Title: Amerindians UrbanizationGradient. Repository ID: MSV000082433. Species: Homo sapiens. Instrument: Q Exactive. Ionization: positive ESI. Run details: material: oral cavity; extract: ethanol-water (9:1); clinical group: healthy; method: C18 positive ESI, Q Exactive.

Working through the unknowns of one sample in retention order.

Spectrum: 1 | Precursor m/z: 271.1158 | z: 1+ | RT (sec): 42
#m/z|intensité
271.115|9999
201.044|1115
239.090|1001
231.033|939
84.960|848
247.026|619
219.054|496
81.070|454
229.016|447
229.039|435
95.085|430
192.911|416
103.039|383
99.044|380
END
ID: C11H20NaO6+; most likely C11H20O6 as [M+Na]+. No structure assigned.

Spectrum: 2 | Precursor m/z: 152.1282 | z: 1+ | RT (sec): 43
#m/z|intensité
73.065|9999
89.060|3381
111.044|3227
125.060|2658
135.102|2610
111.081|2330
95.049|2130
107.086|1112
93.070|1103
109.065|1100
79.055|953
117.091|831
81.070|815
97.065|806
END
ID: [M+NH4]+ of C6H14O3; best candidate, uncertain: 2-(2-Ethoxyethoxy)ethanol, CCOCCOCCO. Likely class: Organooxygen compounds.
Peaks: 135.102 C6H15O3+ loss of NH3; 117.091 C6H13O2+ loss of H2O + NH3; 89.060 C4H9O2+ loss of C2H9NO; 81.070 C6H9+ loss of H9NO3; 73.065 C4H9O+ loss of C2H9NO2
Possible structures for C6H14O3 [M+NH4]+ (probability): 2-(2-Ethoxyethoxy)ethanol, CCOCCOCCO, p=63%; none of these, p=37%

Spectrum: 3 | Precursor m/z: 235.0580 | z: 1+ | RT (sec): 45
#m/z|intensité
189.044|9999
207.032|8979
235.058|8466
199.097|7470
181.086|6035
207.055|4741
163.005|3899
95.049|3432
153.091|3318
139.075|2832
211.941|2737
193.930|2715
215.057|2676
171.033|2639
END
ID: Ion formula probably C10H12NaO5+. A better scan would help confirm this. Much of the strong signal is not assigned to this ion.

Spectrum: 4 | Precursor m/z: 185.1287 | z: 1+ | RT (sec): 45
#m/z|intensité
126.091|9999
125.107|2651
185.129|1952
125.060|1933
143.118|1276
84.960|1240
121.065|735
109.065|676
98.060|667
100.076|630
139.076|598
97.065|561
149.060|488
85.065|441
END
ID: C9H17N2O2+; most likely C9H16N2O2 as [M+H]+. No structure assigned.
Peaks: 185.129 C9H17N2O2+ precursor; 143.118 C7H15N2O+ loss of C2H2O; 139.076 C8H11O2+ loss of CH6N2; 126.091 C7H12NO+ loss of C2H5NO; 125.060 C7H9O2+ loss of C2H8N2; 121.065 C8H9O+ loss of CH8N2O; 109.065 C7H9O+ loss of C2H8N2O; 100.076 C5H10NO+ loss of C4H7NO; 98.060 C5H8NO+ loss of C4H9NO; 97.065 C6H9O+ loss of C3H8N2O; 85.065 C5H9O+
Possible structures for C9H16N2O2 [M+H]+ (probability): N-[3-(2-oxopyrrolidin-1-yl)propyl]acetamide, CC(=O)NCCCN1CCCC1=O, p=34%; none of these, p=66%

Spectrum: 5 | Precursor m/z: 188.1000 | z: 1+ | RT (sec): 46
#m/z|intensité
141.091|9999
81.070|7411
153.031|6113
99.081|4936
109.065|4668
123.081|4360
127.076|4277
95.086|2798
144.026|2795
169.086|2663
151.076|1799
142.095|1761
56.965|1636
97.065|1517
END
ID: C9H15O4+; most likely C9H14O4 as [M+H]+. No structure assigned. The selected precursor is its M+1 isotope peak.

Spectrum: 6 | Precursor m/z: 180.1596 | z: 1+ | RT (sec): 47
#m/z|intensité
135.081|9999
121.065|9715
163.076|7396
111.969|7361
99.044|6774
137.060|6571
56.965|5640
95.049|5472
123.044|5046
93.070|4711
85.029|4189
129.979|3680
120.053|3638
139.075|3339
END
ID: Ion formula probably C8H22NO3+. Another ion of the same compound would help confirm this. Much of the strong signal is not assigned to this ion.

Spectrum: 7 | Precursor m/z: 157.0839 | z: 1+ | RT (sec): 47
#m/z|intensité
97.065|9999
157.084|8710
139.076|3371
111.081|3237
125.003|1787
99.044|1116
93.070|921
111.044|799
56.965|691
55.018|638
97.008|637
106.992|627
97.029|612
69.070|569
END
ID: Ion formula probably C6H14NaO3+. A better scan would help confirm this.
Peaks: 157.084 C6H14NaO3+ precursor; 97.065 C6H9O+ loss of H5NaO2; 69.070 C5H9+ loss of CH5NaO3; 55.018 C3H3O+

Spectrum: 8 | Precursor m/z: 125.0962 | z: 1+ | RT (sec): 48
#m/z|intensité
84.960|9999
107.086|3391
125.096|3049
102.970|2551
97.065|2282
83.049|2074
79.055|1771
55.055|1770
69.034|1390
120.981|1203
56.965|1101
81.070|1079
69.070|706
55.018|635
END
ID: C8H13O+; most likely C8H12O as [M+H]+. No structure assigned.

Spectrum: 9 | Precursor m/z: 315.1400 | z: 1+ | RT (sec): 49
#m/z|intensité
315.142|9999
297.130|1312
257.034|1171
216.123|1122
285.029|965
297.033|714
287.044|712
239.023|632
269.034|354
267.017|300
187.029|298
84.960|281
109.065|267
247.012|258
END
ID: Precursor loses H2O to 297.130.

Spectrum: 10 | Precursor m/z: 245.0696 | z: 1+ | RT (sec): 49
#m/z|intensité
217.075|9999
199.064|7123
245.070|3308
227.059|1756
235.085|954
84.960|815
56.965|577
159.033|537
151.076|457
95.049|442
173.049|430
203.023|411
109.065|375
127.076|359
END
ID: Reads as metal adduct ion.

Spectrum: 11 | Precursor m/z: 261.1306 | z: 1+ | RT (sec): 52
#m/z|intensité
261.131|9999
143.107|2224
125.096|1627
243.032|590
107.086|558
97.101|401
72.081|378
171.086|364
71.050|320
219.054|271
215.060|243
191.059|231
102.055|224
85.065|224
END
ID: [M+Na]+ of C10H22O6, probably pentaethylene glycol, OCCOCCOCCOCCOCCO. Another ion of the same compound would help confirm this.
Peaks: 261.131 C10H22NaO6+ precursor; 143.107 C8H15O2+; 107.086 C8H11+; 97.101 C7H13+; 85.065 C5H9O+; 71.050 C4H7O+

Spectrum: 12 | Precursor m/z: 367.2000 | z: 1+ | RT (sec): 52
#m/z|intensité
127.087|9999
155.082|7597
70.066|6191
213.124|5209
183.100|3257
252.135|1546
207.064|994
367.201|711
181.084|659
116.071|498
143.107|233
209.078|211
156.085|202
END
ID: [M+H]+ of C17H26N4O5; a weak lead is NCC(=O)N1CCCC1C(=O)N1CCCC1C(=O)N1CCCC1C(=O)O or something close to it. Likely class: Polypeptides.
Peaks: 367.201 C17H27N4O5+ precursor; 252.135 C12H18N3O3+; 213.124 C10H17N2O3+; 183.100 C8H13N3O2+•; 155.082 C7H11N2O2+; 127.087 C6H11N2O+; 116.071 C5H10NO2+; 70.066 C4H8N+
Possible structures for C17H26N4O5 [M+H]+ (probability): NCC(=O)N1CCCC1C(=O)N1CCCC1C(=O)N1CCCC1C(=O)O, p=64%; none of these, p=36%

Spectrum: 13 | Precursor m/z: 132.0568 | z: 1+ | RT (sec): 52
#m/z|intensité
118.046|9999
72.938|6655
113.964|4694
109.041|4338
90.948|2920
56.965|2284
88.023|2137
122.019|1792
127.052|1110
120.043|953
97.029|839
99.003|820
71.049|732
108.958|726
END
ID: Small ions: 71.049 C4H7O+.

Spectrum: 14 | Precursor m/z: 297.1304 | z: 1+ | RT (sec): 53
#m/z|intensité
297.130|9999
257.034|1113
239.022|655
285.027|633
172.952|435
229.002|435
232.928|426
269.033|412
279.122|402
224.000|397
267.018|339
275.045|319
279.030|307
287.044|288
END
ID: Unassigned.

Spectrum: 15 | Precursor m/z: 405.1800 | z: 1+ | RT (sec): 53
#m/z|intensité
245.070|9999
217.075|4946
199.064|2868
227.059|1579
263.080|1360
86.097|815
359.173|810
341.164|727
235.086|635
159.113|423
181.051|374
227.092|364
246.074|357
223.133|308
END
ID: Candidate ion formulas, none certain: C16H29N4O6S+ (100% of fragment height). Small ions: 86.097 C5H12N+.

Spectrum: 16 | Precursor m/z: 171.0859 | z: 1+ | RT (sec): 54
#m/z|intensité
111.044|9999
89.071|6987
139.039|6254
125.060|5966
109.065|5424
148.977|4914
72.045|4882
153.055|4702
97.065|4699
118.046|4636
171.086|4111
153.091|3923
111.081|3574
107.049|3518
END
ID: Small ions: 89.071 C3H9N2O+, 72.045 C3H6NO+.

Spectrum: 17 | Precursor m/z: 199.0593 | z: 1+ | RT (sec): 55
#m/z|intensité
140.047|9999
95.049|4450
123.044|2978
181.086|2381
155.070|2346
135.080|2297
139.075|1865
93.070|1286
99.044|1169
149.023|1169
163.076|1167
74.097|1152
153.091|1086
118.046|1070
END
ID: [M+H]+ of C9H10O5; a weak lead is Syringic acid, COc1cc(C(=O)O)cc(OC)c1O or something close to it. Likely class: Benzene and substituted derivatives.
Peaks: 155.070 C8H11O3+ loss of CO2; 149.023 C8H5O3+ loss of CH6O2; 140.047 C7H8O3+•; 123.044 C7H7O2+ loss of C2H4O3; 99.044 C5H7O2+; 95.049 C6H7O+; 93.070 C7H9+
Possible structures for C9H10O5 [M+H]+ (probability): Syringic acid, COc1cc(C(=O)O)cc(OC)c1O, p=23%; 3-Hydroxy-4,5-dimethoxybenzoic acid, COc1cc(C(=O)O)cc(O)c1OC, p=11%; none of these, p=66%

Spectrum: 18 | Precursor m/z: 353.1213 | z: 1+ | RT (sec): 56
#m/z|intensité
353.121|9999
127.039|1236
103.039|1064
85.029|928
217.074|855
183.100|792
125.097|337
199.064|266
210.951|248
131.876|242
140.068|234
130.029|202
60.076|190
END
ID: [M+Na]+ of C15H22O8; a weak lead is COc1cc(CCO)ccc1OC1OC(CO)C(O)C(O)C1O or something close to it. Another ion of the same compound would help confirm this.
Peaks: 353.121 C15H22NaO8+ precursor; 183.100 C8H16NaO3+; 127.039 C6H7O3+; 103.039 C4H7O3+; 85.029 C4H5O2+

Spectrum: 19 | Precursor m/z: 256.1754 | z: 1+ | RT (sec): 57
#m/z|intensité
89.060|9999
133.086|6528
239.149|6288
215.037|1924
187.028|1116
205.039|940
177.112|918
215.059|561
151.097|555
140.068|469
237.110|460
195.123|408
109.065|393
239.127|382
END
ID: [M+NH4]+ of C10H22O6; best candidate, uncertain: pentaethylene glycol, OCCOCCOCCOCCOCCO.
Peaks: 239.149 C10H23O6+ loss of NH3; 195.123 C8H19O5+ loss of C2H7NO; 177.112 C8H17O4+ loss of C2H9NO2; 151.097 C6H15O4+; 89.060 C4H9O2+
Possible structures for C10H22O6 [M+NH4]+ (probability): pentaethylene glycol, OCCOCCOCCOCCOCCO, p=62%; none of these, p=38%

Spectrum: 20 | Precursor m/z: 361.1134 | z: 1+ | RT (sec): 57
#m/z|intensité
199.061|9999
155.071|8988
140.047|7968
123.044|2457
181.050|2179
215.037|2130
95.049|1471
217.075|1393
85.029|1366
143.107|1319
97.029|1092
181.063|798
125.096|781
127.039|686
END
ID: Ion formula probably C15H21O10+.
Peaks: 199.061 C9H11O5+; 181.050 C9H9O4+; 155.071 C8H11O3+; 143.107 C8H15O2+; 140.047 C7H8O3+•; 127.039 C6H7O3+; 123.044 C7H7O2+; 97.029 C5H5O2+; 95.049 C6H7O+; 85.029 C4H5O2+

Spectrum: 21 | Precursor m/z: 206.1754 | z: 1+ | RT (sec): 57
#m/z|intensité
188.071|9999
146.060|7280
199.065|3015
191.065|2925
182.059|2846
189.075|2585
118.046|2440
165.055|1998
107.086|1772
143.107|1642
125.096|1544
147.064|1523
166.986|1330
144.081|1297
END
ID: Ion formula probably C10H24NO3+. Much of the strong signal is not assigned to this ion.

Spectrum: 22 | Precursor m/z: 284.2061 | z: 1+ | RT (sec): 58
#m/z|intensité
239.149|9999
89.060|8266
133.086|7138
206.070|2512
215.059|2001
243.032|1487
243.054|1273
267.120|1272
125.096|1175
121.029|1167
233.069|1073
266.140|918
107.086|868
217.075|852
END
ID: C12H30NO6+; most likely C12H26O6 as [M+NH4]+. No structure assigned. Likely class: Organooxygen compounds.
Peaks: 239.149 C10H23O6+ loss of C2H7N; 107.086 C8H11+; 89.060 C4H9O2+
Possible structures for C12H26O6 [M+NH4]+ (probability): 3,6,9,12,15-Pentaoxaheptadecan-1-ol, CCOCCOCCOCCOCCOCCO, p=30%; none of these, p=70%

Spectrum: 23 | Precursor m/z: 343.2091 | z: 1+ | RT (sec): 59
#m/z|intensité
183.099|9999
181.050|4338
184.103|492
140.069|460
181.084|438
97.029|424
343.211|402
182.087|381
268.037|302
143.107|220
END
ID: Ion formula probably C16H32NaO6+.
Peaks: 343.211 C16H32NaO6+ precursor; 183.099 C8H16NaO3+; 181.084 C8H14NaO3+; 97.029 C5H5O2+

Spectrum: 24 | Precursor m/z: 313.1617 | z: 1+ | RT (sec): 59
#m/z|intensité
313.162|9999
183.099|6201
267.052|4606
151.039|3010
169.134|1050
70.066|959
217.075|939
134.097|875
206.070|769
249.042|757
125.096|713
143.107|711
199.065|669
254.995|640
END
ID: Small ions: 70.066 C4H8N+. Often a marker: 70.066 (proline immonium); isomers are possible.

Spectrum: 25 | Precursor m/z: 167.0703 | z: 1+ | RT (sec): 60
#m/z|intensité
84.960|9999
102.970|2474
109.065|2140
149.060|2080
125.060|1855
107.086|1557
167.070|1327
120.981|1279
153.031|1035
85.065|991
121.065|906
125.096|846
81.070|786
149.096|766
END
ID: C9H11O3+; most likely C9H10O3 as [M+H]+. No structure assigned. Much of the strong signal is not assigned to this ion.

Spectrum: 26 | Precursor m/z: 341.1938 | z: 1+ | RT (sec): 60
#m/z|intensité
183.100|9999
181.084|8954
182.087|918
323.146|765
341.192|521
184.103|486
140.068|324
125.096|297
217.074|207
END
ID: Candidate ion formulas, none certain: C16H30NaO6+ (67% of fragment height).

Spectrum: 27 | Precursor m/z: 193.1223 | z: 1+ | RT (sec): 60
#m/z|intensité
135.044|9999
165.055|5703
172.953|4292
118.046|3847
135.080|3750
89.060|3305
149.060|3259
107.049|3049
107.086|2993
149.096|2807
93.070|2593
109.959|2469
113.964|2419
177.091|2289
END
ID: Small ions: 107.086 C8H11+, 93.070 C7H9+, 89.060 C4H9O2+. Often a marker: 89.060 (polyethylene glycol unit); isomers are possible.

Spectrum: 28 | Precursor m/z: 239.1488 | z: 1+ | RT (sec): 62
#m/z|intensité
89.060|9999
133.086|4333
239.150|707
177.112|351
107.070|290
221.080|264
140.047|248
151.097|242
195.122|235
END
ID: [M+H]+ of C10H22O6, probably pentaethylene glycol, OCCOCCOCCOCCOCCO.
Peaks: 239.150 C10H23O6+ precursor; 89.060 C4H9O2+ (*CCOCCO)
Possible structures for C10H22O6 [M+H]+ (probability): pentaethylene glycol, OCCOCCOCCOCCOCCO, p=88%; none of these, p=12%

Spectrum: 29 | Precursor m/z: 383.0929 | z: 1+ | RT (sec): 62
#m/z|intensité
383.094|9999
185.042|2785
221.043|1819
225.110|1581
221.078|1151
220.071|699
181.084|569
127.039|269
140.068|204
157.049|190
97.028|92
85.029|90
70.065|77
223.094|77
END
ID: C15H20NaO10+; most likely C15H20O10 as [M+Na]+. No structure assigned. A better scan would help confirm this.
Peaks: 383.094 C15H20NaO10+ precursor; 221.078 C10H14NaO4+; 221.043 C9H10NaO5+; 220.071 C10H13NaO4+•; 185.042 C6H10NaO5+; 181.084 C8H14NaO3+; 157.049 C7H9O4+; 127.039 C6H7O3+
